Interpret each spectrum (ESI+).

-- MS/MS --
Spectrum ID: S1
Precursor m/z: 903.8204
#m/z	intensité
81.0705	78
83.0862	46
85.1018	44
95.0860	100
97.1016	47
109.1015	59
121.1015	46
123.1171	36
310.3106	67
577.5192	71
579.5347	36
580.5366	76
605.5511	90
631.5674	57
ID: Composition C57H108NO6+; not identified further. Class: Glycerolipids. What was isolated is the M+1 isotope of that ion. (p = 0.97). RT 1997 s.

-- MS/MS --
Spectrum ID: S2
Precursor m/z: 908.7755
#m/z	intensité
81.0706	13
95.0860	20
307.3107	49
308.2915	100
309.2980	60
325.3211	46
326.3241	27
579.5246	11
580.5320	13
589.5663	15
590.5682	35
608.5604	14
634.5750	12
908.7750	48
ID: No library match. No confident formula. Fragments with one fitting formula: 95.0860 C7H11+, 81.0706 C6H9+. RT 1997 s.

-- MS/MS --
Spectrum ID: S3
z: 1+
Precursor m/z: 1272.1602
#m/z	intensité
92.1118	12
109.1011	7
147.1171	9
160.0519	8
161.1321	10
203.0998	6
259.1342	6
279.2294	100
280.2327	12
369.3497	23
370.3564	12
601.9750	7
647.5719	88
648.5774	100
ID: Tentative composition C86H152NaO4+. Some main peaks are unassigned, so the spectrum may be mixed. RT 1998 s.

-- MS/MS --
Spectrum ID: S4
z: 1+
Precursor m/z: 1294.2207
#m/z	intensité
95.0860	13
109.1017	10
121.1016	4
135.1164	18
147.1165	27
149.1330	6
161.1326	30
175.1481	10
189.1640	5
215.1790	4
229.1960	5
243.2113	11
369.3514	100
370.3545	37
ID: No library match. No confident formula. Fragments with one fitting formula: 161.1326 C12H17+, 149.1330 C11H17+, 109.1017 C8H13+, 95.0860 C7H11+. RT 1999 s.

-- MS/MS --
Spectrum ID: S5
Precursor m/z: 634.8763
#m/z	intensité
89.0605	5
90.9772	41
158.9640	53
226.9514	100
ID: Likely inorganic or metal-containing ion. (p = 0.80). RT 1999 s.

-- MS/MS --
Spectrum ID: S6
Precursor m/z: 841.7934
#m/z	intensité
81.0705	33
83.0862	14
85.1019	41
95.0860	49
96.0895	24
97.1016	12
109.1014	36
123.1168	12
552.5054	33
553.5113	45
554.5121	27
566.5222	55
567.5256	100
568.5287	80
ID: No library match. No confident formula. Fragments with one fitting formula: 123.1168 C9H15+, 109.1014 C8H13+, 97.1016 C7H13+, 95.0860 C7H11+, 85.1019 C6H13+, 83.0862 C6H11+, 81.0705 C6H9+. RT 2000 s.

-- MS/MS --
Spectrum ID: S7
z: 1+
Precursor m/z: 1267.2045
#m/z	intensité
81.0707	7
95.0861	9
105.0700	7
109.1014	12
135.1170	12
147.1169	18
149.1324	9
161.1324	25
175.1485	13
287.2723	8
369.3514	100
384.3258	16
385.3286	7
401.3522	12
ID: Tentative composition C86H156NO4+. Another ion of the same compound would help confirm this. (p = 0.83). RT 2002 s.
Assigned peaks: 81.0707 C6H9+; 95.0861 C7H11+; 105.0700 C8H9+; 109.1014 C8H13+; 135.1170 C10H15+; 147.1169 C11H15+; 149.1324 C11H17+; 161.1324 C12H17+; 175.1485 C13H19+

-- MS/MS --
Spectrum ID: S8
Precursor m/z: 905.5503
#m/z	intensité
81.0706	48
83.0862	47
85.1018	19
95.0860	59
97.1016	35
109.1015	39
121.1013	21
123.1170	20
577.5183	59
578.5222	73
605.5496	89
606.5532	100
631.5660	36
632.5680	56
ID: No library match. No confident formula. Fragments with one fitting formula: 123.1170 C9H15+, 121.1013 C9H13+, 109.1015 C8H13+, 97.1016 C7H13+, 95.0860 C7H11+, 85.1018 C6H13+, 83.0862 C6H11+, 81.0706 C6H9+. RT 2002 s.

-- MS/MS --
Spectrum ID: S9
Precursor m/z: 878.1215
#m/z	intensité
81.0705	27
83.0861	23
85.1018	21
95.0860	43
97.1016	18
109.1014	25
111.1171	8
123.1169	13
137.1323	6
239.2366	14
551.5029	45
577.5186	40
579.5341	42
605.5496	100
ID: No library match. No confident formula. Fragments with one fitting formula: 123.1169 C9H15+, 111.1171 C8H15+, 109.1014 C8H13+, 97.1016 C7H13+, 95.0860 C7H11+, 85.1018 C6H13+, 83.0861 C6H11+, 81.0705 C6H9+. RT 2010 s.

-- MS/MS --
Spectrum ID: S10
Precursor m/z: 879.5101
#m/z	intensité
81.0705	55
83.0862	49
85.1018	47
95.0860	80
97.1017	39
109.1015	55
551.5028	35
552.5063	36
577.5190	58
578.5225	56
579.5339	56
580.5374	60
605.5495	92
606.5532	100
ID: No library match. No confident formula. Fragments with one fitting formula: 109.1015 C8H13+, 97.1017 C7H13+, 95.0860 C7H11+, 85.1018 C6H13+, 83.0862 C6H11+, 81.0705 C6H9+. RT 2012 s.

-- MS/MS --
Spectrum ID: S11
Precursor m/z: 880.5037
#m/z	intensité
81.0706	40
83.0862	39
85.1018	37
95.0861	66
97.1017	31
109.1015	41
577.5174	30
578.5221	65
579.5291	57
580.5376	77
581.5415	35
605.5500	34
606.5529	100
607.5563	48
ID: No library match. No confident formula. Fragments with one fitting formula: 109.1015 C8H13+, 97.1017 C7H13+, 95.0861 C7H11+, 85.1018 C6H13+, 83.0862 C6H11+, 81.0706 C6H9+. RT 2015 s.

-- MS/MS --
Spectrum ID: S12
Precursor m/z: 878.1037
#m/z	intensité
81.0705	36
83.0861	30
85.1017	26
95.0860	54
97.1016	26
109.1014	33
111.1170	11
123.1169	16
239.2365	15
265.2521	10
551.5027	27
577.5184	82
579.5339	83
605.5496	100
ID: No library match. No confident formula. Fragments with one fitting formula: 123.1169 C9H15+, 111.1170 C8H15+, 109.1014 C8H13+, 97.1016 C7H13+, 95.0860 C7H11+, 85.1017 C6H13+, 83.0861 C6H11+, 81.0705 C6H9+. RT 2016 s.

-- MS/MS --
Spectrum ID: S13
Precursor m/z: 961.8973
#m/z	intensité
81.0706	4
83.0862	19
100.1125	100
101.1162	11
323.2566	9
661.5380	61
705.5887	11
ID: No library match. No confident formula. Fragments with one fitting formula: 100.1125 C6H14N+, 83.0862 C6H11+. RT 2018 s.

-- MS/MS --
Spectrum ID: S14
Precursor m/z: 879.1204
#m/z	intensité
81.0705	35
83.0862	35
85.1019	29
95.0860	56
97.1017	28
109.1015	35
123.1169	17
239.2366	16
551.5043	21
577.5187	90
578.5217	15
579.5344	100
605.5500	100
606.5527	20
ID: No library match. No confident formula. Fragments with one fitting formula: 123.1169 C9H15+, 109.1015 C8H13+, 97.1017 C7H13+, 95.0860 C7H11+, 85.1019 C6H13+, 83.0862 C6H11+, 81.0705 C6H9+. RT 2022 s.

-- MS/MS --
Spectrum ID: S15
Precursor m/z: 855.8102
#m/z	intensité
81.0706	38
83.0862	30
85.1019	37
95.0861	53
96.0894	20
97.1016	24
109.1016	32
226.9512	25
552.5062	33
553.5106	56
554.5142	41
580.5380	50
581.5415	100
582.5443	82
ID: Tentative composition C52H107N2O6+. Another ion of the same compound would help confirm this. (p = 0.78). RT 2023 s.
Assigned peaks: 81.0706 C6H9+; 83.0862 C6H11+; 85.1019 C6H13+; 95.0861 C7H11+; 97.1016 C7H13+; 109.1016 C8H13+

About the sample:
Source: Homo sapiens
Instrument: Exactive (Thermo Scientific)
Study design: Human hepatoma HepG2 cells were treated with palmitate to model lipotoxicity and selective insulin resistance. Lipid profiles of untreated and palmitate-treated cells were compared by LC-MS lipidomics.
Treatment: palmitate
Strain: HepG2
Extract: chloroform/methanol
Material: hepatoma cells
Data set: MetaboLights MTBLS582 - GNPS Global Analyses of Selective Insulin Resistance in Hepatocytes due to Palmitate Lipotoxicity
